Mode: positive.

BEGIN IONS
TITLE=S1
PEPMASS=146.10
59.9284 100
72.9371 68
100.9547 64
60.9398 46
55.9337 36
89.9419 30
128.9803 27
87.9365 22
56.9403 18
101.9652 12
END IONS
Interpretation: Likely inorganic or metal-containing ion. Estimated probability 0.80. Retention time: 304 s.

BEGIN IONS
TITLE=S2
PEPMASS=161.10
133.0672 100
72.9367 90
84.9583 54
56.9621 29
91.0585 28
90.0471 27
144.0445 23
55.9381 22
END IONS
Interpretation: Likely inorganic or metal-containing ion. This scan alone may not settle the call. Estimated probability 0.78. Retention time: 304 s.

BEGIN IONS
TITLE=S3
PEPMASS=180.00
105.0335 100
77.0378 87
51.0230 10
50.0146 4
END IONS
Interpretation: Likely inorganic or metal-containing ion. This scan alone may not settle the call. Estimated probability 0.78. Retention time: 305 s.

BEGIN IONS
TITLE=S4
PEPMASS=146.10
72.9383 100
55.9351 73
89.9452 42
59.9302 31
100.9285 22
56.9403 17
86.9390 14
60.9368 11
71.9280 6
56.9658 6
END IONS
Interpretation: Likely inorganic or metal-containing ion. Estimated probability 0.80. Retention time: 307 s.

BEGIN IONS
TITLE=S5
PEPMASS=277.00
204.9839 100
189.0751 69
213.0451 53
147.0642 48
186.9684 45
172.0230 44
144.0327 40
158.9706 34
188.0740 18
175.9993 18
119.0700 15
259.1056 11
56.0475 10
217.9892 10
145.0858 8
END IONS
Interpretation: Likely inorganic or metal-containing ion. This scan alone may not settle the call. Estimated probability 0.78. Retention time: 305 s.

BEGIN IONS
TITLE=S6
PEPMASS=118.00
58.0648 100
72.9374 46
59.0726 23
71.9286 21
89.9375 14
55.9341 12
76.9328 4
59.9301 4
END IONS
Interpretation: Likely inorganic or metal-containing ion. Estimated probability 0.80. Retention time: 305 s.

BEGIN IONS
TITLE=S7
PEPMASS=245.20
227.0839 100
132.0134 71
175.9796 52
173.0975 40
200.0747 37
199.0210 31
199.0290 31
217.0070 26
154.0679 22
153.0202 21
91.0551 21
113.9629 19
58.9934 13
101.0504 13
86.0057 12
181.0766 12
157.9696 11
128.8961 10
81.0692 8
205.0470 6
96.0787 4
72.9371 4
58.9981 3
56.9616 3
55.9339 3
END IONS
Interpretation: Likely inorganic or metal-containing ion. This scan alone may not settle the call. Estimated probability 0.78. Retention time: 305 s.

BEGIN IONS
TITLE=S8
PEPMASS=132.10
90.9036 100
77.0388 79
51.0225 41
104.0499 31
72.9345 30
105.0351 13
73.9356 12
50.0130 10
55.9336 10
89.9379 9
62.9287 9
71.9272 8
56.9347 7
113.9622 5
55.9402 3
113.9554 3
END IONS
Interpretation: No confident match or formula. The spectrum may be mixed. Retention time: 304 s.

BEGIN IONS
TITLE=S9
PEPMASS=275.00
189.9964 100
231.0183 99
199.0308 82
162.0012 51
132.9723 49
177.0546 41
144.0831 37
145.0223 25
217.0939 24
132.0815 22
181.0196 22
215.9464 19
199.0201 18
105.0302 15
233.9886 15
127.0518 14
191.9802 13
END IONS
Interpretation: Likely inorganic or metal-containing ion. This scan alone may not settle the call. Estimated probability 0.78. Retention time: 305 s.

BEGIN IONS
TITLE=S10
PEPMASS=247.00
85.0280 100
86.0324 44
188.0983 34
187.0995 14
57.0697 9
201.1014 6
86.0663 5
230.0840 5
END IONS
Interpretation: Likely inorganic or metal-containing ion. This scan alone may not settle the call. Estimated probability 0.78. Retention time: 305 s.

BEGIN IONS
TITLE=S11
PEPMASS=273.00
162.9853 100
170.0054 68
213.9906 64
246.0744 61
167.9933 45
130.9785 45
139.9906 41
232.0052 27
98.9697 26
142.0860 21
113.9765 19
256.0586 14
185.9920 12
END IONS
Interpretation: Likely inorganic or metal-containing ion. This scan alone may not settle the call. Estimated probability 0.78. Retention time: 306 s.

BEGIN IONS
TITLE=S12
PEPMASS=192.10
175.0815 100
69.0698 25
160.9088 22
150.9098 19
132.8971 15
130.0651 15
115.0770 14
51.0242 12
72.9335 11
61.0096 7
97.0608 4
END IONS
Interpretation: Likely inorganic or metal-containing ion. This scan alone may not settle the call. Estimated probability 0.78. Retention time: 307 s.

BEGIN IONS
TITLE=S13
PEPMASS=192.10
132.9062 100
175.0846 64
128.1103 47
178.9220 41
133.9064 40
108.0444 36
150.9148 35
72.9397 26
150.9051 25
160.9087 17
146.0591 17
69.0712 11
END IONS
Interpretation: Likely inorganic or metal-containing ion. This scan alone may not settle the call. Estimated probability 0.78. Retention time: 304 s.

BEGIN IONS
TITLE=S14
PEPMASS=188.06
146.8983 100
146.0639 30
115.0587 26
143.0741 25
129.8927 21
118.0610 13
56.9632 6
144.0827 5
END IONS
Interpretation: Likely inorganic or metal-containing ion. This scan alone may not settle the call. Estimated probability 0.78. Retention time: 306 s.

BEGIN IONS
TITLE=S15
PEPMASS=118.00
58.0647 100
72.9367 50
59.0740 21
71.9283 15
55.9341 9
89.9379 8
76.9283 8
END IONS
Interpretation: Likely inorganic or metal-containing ion. Estimated probability 0.80. Retention time: 307 s.

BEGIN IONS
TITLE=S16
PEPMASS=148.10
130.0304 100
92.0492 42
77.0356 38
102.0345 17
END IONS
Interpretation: Likely inorganic or metal-containing ion. This scan alone may not settle the call. Estimated probability 0.78. Retention time: 306 s.

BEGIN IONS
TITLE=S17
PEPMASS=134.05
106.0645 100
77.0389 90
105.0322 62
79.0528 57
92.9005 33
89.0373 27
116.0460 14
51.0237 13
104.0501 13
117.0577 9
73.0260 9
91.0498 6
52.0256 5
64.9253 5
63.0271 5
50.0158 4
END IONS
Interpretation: Likely inorganic or metal-containing ion. This scan alone may not settle the call. Estimated probability 0.78. Retention time: 306 s.

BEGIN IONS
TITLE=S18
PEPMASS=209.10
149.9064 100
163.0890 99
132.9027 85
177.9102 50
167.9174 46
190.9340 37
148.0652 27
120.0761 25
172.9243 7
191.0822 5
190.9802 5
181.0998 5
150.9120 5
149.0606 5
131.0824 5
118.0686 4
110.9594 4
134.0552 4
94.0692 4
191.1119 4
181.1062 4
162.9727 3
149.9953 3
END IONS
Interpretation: Likely inorganic or metal-containing ion. This scan alone may not settle the call. Estimated probability 0.78. The spectrum may be mixed. Retention time: 305 s.

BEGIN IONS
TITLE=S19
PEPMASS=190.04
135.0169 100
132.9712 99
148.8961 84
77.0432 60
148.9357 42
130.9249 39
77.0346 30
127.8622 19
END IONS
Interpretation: Likely inorganic or metal-containing ion. This scan alone may not settle the call. Estimated probability 0.78. Retention time: 306 s.

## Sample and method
Sample origin: Mus musculus
Mass spectrometer: ABI Sciex 5600 TripleTOF
This injection: material: serum; treatment: none (chow diet); genotype: Ahr heterozygous (Ahr+/-); chromatography: Reversed phase; ACQUITY UPLC BEH C18 (100 x 2.1mm,1.7um)
Project: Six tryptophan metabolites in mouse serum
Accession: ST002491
